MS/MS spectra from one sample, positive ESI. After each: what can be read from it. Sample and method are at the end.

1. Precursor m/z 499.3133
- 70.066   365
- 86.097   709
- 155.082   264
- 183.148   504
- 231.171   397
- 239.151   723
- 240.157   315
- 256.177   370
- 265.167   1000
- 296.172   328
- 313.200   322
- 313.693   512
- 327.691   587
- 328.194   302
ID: Low-mass fragments fit 86.097 C5H12N+. No confident formula. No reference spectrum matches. Elutes at 4.5 min.

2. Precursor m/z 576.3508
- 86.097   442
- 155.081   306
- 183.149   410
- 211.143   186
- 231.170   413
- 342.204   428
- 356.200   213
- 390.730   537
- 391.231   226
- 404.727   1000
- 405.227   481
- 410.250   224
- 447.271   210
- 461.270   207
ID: Ion formula probably C28H46N7O6+. The call may need more than this one scan. Elutes at 4.5 min.
Peaks:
  86.097 C5H12N+
  155.081 C7H11N2O2+
  183.149 C10H19N2O+
  211.143 C11H19N2O2+
  231.170 C11H23N2O3+
  405.227 C23H33O6+ (loss of C5H13N7)
  410.250 C18H32N7O4+ (loss of C10H14O2)

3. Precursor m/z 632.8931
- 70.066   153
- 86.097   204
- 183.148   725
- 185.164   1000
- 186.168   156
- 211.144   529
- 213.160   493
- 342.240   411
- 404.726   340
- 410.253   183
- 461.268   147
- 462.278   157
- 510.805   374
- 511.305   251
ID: Low-mass fragments fit 86.097 C5H12N+, 70.066 C4H8N+. No confident formula. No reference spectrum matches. Elutes at 4.7 min.

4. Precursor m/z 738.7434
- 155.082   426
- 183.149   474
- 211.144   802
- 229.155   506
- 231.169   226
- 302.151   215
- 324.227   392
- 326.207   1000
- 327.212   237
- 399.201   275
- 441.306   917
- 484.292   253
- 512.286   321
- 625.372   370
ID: No confident formula. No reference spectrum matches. Elutes at 4.7 min.

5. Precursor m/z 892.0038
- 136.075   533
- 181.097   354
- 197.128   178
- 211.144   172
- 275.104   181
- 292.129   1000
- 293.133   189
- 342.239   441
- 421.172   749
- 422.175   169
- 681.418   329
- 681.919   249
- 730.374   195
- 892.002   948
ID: No confident formula. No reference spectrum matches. Elutes at 4.8 min.

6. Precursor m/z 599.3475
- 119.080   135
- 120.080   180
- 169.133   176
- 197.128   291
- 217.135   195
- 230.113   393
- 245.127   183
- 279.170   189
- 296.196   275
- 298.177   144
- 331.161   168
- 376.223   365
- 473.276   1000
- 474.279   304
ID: Low-mass fragments fit 120.080 C8H10N+. No confident formula. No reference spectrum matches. Elutes at 4.8 min.

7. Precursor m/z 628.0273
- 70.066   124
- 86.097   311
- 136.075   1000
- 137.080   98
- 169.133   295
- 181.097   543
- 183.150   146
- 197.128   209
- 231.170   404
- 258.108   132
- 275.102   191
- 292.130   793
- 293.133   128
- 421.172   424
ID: Low-mass fragments fit 86.097 C5H12N+, 70.066 C4H8N+. No confident formula. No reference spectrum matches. Elutes at 4.9 min.

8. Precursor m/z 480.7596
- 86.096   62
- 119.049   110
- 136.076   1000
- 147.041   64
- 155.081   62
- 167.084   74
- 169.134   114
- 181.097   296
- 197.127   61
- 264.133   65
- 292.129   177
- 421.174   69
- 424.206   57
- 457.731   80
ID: Low-mass fragments fit 136.076 C8H10NO+, 86.096 C5H12N+. No confident formula. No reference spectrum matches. Elutes at 4.9 min.

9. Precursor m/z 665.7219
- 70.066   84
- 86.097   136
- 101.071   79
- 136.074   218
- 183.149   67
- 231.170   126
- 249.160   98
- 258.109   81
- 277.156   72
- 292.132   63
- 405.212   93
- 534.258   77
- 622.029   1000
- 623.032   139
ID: Low-mass fragments fit 101.071 C4H9N2O+, 86.097 C5H12N+. No confident formula. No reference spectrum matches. Elutes at 5.0 min.

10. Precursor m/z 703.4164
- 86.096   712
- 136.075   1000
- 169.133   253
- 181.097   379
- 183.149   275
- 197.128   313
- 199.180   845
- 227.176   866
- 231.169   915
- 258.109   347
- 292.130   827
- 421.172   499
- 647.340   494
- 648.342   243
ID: Low-mass fragments fit 86.096 C5H12N+. No confident formula. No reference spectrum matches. Elutes at 5.1 min.

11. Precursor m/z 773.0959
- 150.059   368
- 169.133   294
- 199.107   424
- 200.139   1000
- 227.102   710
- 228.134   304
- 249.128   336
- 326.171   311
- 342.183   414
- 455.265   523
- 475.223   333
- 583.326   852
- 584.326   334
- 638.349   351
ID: No confident formula. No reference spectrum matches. Elutes at 5.1 min.

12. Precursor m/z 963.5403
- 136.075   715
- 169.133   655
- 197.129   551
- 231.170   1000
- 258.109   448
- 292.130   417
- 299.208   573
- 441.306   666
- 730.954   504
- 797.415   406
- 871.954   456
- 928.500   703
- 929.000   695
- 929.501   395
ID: Neutral losses: H2O + NH3 to 928.500. No confident formula. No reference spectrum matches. Elutes at 5.2 min.

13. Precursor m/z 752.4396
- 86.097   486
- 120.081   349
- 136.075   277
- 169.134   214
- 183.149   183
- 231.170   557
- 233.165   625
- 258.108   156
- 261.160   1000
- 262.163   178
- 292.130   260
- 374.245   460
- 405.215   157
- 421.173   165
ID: Low-mass fragments fit 169.134 C9H17N2O+, 120.081 C8H10N+, 86.097 C5H12N+. No confident formula. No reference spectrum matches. Elutes at 5.3 min.

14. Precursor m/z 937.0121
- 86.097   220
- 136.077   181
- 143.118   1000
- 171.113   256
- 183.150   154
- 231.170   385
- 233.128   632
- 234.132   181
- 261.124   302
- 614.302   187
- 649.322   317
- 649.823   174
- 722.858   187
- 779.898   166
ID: Low-mass fragments fit 86.097 C5H12N+. No confident formula. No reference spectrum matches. Elutes at 5.3 min.

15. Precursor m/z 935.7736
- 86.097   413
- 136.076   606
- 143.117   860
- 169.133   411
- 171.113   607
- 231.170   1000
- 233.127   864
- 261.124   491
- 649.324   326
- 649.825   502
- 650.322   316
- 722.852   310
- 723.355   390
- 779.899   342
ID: Low-mass fragments fit 136.076 C8H10NO+. No confident formula. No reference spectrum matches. Elutes at 5.3 min.

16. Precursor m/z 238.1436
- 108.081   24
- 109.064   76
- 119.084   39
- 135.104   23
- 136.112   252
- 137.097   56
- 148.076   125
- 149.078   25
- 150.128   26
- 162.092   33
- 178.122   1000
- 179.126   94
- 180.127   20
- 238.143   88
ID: Likely formula C13H19NO3 ([M+H]+, ion C13H20NO3+). Elutes at 5.4 min.
Peaks:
  109.064 C7H9O+ (loss of C6H11NO2)
  136.112 C9H14N+ (loss of C4H6O3)
  137.097 C9H13O+ (loss of C4H7NO2)
  148.076 C9H10NO+ (loss of C4H10O2)
  178.122 C11H16NO+ (loss of C2H4O2)
  238.143 C13H20NO3+ (precursor)

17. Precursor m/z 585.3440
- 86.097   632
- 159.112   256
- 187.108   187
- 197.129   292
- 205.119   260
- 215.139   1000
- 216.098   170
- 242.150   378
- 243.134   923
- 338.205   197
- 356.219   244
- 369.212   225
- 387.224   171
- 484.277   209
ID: Low-mass fragments fit 86.097 C5H12N+. No confident formula. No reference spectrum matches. Elutes at 5.7 min.

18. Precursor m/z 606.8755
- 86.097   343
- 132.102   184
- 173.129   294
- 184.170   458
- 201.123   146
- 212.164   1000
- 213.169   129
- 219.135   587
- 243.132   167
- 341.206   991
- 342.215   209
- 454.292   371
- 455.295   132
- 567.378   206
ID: Low-mass fragments fit 132.102 C6H14NO2+, 86.097 C5H12N+. No confident formula. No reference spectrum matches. Elutes at 6.8 min.

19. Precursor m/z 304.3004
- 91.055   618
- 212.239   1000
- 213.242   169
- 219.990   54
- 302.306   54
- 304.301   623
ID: Composition C21H38N+; not identified further. This scan alone may not settle the call. Elutes at 6.9 min.

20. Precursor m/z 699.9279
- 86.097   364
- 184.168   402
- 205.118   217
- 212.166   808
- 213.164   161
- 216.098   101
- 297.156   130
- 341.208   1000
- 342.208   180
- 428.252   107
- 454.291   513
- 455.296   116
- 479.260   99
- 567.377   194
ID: Low-mass fragments fit 86.097 C5H12N+. No confident formula. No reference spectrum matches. Elutes at 7.4 min.

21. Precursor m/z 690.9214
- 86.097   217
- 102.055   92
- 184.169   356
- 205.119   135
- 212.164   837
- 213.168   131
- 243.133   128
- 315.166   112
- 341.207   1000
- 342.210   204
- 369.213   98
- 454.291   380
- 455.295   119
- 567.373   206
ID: Low-mass fragments fit 102.055 C4H8NO2+, 86.097 C5H12N+. No confident formula. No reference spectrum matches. Elutes at 8.2 min.

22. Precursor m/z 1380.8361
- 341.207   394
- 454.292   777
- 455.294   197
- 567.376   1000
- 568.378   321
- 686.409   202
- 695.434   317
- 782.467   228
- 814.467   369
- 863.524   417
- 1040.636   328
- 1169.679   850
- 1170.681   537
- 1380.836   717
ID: Composition C65H114N13O19+; not identified further. Likely class: Peptidomimetics. Elutes at 8.2 min.

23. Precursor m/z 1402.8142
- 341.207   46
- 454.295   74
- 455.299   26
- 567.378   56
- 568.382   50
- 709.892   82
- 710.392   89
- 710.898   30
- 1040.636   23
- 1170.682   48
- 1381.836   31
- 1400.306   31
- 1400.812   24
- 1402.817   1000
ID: Composition C65H113N13NaO19+; not identified further. Another ion of the same compound would help confirm this. Elutes at 8.3 min.

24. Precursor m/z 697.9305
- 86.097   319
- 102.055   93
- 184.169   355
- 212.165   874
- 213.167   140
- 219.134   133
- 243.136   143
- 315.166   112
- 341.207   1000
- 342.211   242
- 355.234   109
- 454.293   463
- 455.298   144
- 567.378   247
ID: Low-mass fragments fit 102.055 C4H8NO2+, 86.097 C5H12N+. No confident formula. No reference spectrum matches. Elutes at 8.4 min.

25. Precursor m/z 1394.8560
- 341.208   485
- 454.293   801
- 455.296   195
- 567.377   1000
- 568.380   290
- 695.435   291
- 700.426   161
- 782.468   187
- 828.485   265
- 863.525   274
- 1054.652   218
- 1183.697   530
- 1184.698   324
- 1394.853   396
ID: Composition C66H116N13O19+; not identified further. Elutes at 8.5 min.

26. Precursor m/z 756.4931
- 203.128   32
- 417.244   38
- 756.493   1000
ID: Likely the lipid LPC 36:10 (C44H70NO7P, [M+H]+). This scan alone may not settle the call. Elutes at 10.3 min.
Peaks:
  203.128 C10H19O4+
  417.244 C24H36NO3P+•
  756.493 C44H71NO7P+ (precursor)

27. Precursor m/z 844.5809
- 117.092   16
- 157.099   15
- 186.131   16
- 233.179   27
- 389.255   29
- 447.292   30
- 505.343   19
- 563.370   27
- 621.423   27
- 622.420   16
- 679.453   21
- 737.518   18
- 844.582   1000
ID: Ion formula probably C47H84NNaO8P+. This scan alone may not settle the call. Elutes at 10.5 min.

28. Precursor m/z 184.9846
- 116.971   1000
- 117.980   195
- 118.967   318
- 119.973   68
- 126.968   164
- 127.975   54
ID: Reads as inorganic or metal-containing ion. Elutes at 11.4 min.

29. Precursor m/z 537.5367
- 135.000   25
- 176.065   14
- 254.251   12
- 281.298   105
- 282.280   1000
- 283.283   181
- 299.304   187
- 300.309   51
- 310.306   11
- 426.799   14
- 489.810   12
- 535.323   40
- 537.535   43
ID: [M+H]+ of C34H68N2O2; a weak lead is N-[2-(hexadecanoylamino)ethyl]hexadecanamide, CCCCCCCCCCCCCCCC(=O)NCCNC(=O)CCCCCCCCCCCCCCC or something close to it. Likely class: Fatty Acyls. This scan alone may not settle the call. Elutes at 12.0 min.
Peaks:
  282.280 C18H36NO+
  299.304 C18H39N2O+
  537.535 C34H69N2O2+ (precursor)
Ranked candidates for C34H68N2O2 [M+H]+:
  N-[2-(hexadecanoylamino)ethyl]hexadecanamide, CCCCCCCCCCCCCCCC(=O)NCCNC(=O)CCCCCCCCCCCCCCC 58%
  not listed 42%

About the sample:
Source given for the study: food fermentation metagenome
Mass spectrometer: maXis
Preparation in this study: Standard ethanol extraction; C18 reversed-phase UHPLC on a Bruker maXis Impact, positive polarity LC-MS/MS.
Extract: ethanol
Food category: Cheese_cow_soft_not_bloomy
Material: washed cheese
Method: C18 RP-UHPLC, positive, maXis Impact
Title: GFOP - Food - Plate7 cheese
